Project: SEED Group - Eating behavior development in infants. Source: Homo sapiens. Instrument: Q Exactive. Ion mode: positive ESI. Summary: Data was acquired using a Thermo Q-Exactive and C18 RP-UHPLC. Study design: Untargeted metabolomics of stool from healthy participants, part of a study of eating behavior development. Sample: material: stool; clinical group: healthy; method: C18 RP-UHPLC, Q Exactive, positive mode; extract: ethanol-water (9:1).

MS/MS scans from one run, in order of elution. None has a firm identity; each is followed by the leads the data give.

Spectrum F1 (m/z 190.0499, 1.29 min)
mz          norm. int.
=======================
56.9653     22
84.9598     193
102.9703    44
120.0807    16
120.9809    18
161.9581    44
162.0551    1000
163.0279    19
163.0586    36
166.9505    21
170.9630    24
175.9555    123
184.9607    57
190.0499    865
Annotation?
[M+H]+ of C10H7NO3, probably Kynurenic acid, O=C(O)c1cc(=O)c2ccccc2[nH]1. Class: Quinolines and derivatives. (p = 0.72).
Fragment ions: 190.0499 C10H8NO3+ (precursor); 162.0551 C9H8NO2+ (CO lost)
Ranked candidates for C10H7NO3 [M+H]+: Kynurenic acid, O=C(O)c1cc(=O)c2ccccc2[nH]1 (0.72); 8-hydroxy-2-quinolinecarboxylic acid, O=C(O)c1ccc2cccc(O)c2n1 (0.04); something else (0.24)

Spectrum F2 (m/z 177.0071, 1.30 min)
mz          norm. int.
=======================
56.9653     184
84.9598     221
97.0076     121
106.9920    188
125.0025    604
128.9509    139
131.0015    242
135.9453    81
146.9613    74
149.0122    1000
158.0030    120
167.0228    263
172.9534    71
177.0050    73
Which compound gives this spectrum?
Reads as calcium adduct ion (CaC4H9O5+). (p = 0.91)

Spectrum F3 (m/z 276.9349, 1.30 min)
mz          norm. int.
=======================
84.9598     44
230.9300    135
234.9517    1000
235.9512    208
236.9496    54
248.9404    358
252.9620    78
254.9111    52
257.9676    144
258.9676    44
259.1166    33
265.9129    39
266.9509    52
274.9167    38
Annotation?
Likely inorganic or metal-containing ion. (p = 0.80)

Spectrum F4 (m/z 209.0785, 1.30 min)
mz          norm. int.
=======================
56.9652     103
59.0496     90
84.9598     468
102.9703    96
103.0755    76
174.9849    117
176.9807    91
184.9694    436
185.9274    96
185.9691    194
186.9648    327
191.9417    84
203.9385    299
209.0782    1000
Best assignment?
Tentative composition C9H14NaO4+. Another ion of the same compound would help confirm this. Some main peaks are unassigned, so the spectrum may be mixed.

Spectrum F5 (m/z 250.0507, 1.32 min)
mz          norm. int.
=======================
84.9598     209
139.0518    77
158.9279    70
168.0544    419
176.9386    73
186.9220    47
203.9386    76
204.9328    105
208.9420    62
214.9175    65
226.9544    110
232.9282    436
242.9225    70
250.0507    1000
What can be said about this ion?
Likely inorganic or metal-containing ion. (p = 0.65)

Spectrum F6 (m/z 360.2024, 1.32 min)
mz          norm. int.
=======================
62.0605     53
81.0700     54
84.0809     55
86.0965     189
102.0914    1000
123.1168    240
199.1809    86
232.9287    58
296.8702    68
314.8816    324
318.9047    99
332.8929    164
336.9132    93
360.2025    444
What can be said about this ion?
Tentative composition C17H30NO7+. A better scan would help confirm this. (p = 0.61).
Fragment ions: 360.2025 C17H30NO7+ (precursor); 123.1168 C9H15+; 102.0914 C5H12NO+; 86.0965 C5H12N+; 84.0809 C5H10N+; 81.0700 C6H9+; 62.0605 C2H8NO+

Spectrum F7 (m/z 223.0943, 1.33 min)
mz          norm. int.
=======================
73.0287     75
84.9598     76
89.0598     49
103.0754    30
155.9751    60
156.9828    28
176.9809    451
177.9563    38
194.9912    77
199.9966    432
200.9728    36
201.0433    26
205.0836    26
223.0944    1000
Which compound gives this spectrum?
Tentative composition C10H16NaO4+.

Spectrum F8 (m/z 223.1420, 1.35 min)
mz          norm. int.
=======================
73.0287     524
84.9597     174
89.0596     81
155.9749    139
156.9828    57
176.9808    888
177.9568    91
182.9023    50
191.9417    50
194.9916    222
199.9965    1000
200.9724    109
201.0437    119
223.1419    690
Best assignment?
Tentative composition C10H20N2NaO2+. Another ion of the same compound would help confirm this. Some main peaks are unassigned, so the spectrum may be mixed.

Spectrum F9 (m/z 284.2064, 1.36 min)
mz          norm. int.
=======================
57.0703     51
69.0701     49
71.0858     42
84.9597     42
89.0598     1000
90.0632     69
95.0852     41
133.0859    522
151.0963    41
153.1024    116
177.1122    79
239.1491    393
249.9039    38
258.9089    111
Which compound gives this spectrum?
[M+NH4]+ of C12H26O6; best candidate, uncertain: 3,6,9,12,15-Pentaoxaheptadecan-1-ol, CCOCCOCCOCCOCCOCCO. (p = 0.52).
Fragment ions: 239.1491 C10H23O6+ (C2H7N lost); 151.0963 C6H15O4+; 95.0852 C7H11+; 89.0598 C4H9O2+; 71.0858 C5H11+; 69.0701 C5H9+; 57.0703 C4H9+
Ranked candidates for C12H26O6 [M+NH4]+: 3,6,9,12,15-Pentaoxaheptadecan-1-ol, CCOCCOCCOCCOCCOCCO (0.52); something else (0.48)

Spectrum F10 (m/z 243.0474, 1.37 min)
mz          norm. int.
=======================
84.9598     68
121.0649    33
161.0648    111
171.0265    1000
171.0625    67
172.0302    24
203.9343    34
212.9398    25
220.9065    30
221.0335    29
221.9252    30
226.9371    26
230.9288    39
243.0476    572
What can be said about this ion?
Tentative composition C8H12NaO7+. Another ion of the same compound would help confirm this. (p = 0.59).
Fragment ions: 243.0476 C8H12NaO7+ (precursor); 171.0625 C6H12NaO4+ (C2O3 lost); 171.0265 C5H8NaO5+ (C3H4O2 lost)

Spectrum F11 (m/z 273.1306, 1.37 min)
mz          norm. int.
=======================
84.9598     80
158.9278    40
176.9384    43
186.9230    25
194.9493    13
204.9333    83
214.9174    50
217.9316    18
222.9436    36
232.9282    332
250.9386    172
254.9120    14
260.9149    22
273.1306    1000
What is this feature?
Likely inorganic or metal-containing ion. (p = 0.80)

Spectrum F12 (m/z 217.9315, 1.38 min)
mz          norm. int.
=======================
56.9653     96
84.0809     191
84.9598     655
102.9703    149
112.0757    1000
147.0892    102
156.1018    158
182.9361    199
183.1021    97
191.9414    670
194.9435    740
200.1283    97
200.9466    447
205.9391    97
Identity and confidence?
Likely inorganic or metal-containing ion. (p = 0.80)

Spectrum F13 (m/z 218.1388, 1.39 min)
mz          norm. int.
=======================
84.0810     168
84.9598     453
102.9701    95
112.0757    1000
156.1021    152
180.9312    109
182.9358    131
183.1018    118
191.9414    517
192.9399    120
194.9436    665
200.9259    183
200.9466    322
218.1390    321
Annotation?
Ion formula C10H20NO4+; adduct and structure open.

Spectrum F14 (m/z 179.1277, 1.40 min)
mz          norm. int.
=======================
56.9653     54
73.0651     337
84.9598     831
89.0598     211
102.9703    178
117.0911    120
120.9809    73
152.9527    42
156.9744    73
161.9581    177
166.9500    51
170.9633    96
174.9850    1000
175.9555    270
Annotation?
Ion formula C8H19O4+; adduct and structure open. Some main peaks are unassigned, so the spectrum may be mixed.

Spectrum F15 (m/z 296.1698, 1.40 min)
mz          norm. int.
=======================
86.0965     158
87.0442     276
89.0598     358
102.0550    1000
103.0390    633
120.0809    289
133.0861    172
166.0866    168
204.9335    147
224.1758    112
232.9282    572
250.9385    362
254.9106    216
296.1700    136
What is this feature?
C12H26NO7+; most likely C12H25NO7 as [M+H]+. No structure assigned. Class: Carboxylic acids and derivatives. (p = 0.90).
Fragment ions: 296.1700 C12H26NO7+ (precursor); 166.0866 C9H12NO2+; 120.0809 C8H10N+; 103.0390 C4H7O3+; 102.0550 C4H8NO2+; 89.0598 C4H9O2+; 87.0442 C4H7O2+; 86.0965 C5H12N+
Ranked candidates for C12H25NO7 [M+H]+: NC(=O)COCCOCCOCCOCCOCCO (0.19); NCC(=O)OCCOCCOCCOCCOCCO (in silico) (0.06); something else (0.75)

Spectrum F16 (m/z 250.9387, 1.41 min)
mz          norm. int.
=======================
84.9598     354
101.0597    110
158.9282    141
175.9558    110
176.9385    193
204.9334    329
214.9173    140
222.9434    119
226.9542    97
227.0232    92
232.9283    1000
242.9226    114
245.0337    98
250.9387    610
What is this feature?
Likely inorganic or metal-containing ion. (p = 0.80)

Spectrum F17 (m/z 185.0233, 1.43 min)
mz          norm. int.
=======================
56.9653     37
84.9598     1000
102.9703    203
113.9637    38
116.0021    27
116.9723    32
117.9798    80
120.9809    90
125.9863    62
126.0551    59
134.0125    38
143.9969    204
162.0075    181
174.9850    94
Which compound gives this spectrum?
Reads as calcium adduct ion (CaC5H9N2O3+). (p = 0.93)

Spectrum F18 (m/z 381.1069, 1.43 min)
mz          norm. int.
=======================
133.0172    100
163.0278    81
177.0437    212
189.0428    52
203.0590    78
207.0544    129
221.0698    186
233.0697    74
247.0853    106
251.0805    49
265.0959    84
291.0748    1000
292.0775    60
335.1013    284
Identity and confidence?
Mass differences fit CH2O2 to 335.1013. Formula candidates: C12H21N4O8S+, score 0.33.

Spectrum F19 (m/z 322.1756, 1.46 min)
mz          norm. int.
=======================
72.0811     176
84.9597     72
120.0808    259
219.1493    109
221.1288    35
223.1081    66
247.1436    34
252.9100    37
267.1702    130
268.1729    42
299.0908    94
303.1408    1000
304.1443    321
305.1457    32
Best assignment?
C16H24N3O4+; most likely C16H23N3O4 as [M+H]+. No structure assigned.

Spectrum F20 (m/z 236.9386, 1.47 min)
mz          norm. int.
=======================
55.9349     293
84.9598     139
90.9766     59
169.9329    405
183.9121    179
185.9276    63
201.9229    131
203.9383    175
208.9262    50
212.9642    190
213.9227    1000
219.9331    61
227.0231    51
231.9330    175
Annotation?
Likely inorganic or metal-containing ion. (p = 0.80)

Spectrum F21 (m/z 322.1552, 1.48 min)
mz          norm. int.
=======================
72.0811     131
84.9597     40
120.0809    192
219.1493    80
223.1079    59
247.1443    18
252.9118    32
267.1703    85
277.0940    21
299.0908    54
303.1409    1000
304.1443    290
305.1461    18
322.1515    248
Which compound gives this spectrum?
Tentative composition C19H20N3O2+.

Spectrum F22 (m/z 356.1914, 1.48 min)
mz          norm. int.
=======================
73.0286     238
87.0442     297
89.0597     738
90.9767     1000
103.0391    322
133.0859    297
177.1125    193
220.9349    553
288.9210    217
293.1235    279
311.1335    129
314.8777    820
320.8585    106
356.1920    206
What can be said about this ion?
Tentative composition C14H30NO9+.

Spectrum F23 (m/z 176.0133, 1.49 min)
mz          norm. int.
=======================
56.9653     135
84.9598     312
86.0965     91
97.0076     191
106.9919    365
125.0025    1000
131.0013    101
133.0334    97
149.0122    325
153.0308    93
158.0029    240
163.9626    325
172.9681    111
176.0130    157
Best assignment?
Reads as calcium adduct ion (CaC6H6N3O+). (p = 0.83)

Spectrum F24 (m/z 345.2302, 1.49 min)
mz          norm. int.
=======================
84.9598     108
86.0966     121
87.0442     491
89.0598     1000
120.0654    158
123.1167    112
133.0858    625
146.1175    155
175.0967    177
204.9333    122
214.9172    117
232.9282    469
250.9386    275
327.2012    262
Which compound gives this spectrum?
[M+NH4]+ of C14H30O8, probably heptaethylene glycol, OCCOCCOCCOCCOCCOCCOCCO. What was isolated is the M+1 isotope of that ion. (p = 0.77)

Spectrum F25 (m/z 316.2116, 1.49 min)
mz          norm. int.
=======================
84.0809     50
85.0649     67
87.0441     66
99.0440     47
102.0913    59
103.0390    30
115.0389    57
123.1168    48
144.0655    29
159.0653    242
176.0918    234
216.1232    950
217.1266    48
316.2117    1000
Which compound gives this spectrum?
[M+H]+ of C16H29NO5; best candidate, uncertain: COC(=O)CCC(=O)OCCN1C(C)(C)CC(O)CC1(C)C. (p = 0.65).
Fragment ions: 316.2117 C16H30NO5+ (precursor); 216.1232 C10H18NO4+; 176.0918 C7H14NO4+; 159.0653 C7H11O4+; 123.1168 C9H15+; 115.0389 C5H7O3+; 102.0913 C5H12NO+; 99.0440 C5H7O2+; 87.0441 C4H7O2+; 85.0649 C5H9O+; 84.0809 C5H10N+
Ranked candidates for C16H29NO5 [M+H]+: COC(=O)CCC(=O)OCCN1C(C)(C)CC(O)CC1(C)C (0.65); C=C(CC(=O)OC)OOCCN1C(C)(C)CC(O)CC1(C)C (0.06); COC(=O)CCC(=O)OCCN1C(C)(C)CCC(O)C1(C)C (0.03); something else (0.26)

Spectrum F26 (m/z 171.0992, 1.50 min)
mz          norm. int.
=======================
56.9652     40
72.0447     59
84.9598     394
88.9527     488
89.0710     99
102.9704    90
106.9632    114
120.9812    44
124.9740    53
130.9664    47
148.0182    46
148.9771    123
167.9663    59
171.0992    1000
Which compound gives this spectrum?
Unassigned.

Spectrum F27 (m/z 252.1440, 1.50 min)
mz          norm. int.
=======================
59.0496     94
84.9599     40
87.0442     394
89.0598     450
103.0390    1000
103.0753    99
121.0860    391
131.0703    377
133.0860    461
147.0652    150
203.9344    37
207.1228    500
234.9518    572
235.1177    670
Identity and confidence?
C10H22NO6+; most likely C10H18O6 as [M+NH4]+. No structure assigned. (p = 0.88).
Fragment ions: 235.1177 C10H19O6+ (NH3 lost); 207.1228 C9H19O5+ (CH3NO lost); 147.0652 C6H11O4+; 131.0703 C6H11O3+; 121.0860 C5H13O3+; 103.0753 C5H11O2+; 103.0390 C4H7O3+; 89.0598 C4H9O2+; 87.0442 C4H7O2+; 59.0496 C3H7O+
Ranked candidates for C10H18O6 [M+NH4]+: O=C1COCCOCCOCCOCCO1 (in silico) (0.20); something else (0.80)

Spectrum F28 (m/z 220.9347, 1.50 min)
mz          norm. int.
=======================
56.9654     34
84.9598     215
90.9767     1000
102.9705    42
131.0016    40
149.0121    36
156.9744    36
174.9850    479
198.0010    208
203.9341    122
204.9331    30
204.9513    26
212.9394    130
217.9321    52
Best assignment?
Likely inorganic or metal-containing ion. (p = 0.80)

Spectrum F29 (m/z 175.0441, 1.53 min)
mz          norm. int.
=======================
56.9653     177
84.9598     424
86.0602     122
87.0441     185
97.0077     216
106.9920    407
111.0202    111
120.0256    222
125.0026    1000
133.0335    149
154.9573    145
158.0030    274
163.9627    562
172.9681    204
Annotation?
Mass differences fit C2H2O to 133.0335. By mass alone: 87.0441 C4H7O2+.
